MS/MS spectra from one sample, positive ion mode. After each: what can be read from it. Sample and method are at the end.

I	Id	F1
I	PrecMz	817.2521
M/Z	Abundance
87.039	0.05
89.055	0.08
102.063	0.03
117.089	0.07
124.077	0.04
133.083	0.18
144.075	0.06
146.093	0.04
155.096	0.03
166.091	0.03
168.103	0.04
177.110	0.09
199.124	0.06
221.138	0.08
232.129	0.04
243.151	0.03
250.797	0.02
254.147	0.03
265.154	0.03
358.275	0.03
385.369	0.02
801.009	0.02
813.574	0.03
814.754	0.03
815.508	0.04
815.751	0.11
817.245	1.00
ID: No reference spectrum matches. No confident formula. Small ions: 144.075 C5H10N3O2+, 124.077 C7H10NO+. RT 324 s.

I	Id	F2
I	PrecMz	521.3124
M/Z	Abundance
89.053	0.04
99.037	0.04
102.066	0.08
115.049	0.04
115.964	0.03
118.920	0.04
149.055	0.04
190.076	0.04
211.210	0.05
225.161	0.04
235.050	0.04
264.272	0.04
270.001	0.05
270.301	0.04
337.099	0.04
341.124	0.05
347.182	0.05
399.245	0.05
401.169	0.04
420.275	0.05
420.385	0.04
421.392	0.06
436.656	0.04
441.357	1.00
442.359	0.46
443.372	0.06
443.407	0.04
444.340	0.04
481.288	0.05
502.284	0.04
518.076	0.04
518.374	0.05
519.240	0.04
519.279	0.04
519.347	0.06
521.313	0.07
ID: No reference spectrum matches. Formula candidates: C26H51O6P2+, score 0.08. Precursor loses SO3 to 441.357. RT 409 s.

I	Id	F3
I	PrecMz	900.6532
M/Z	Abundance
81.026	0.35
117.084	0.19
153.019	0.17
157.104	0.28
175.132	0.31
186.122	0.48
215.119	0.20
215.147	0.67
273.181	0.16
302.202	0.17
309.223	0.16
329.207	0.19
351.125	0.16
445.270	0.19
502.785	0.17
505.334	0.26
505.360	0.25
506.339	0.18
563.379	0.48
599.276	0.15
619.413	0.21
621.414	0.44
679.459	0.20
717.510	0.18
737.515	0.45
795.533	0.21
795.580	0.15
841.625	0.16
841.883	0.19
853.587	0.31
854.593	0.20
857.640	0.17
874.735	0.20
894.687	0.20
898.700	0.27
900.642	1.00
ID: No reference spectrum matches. No confident formula. Precursor loses HNCO to 857.640. RT 417 s.

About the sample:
Source: Homo sapiens
Acquired on: maXis
Material: skin
Clinical group: healthy
Data set: DrugMetabolism
MassIVE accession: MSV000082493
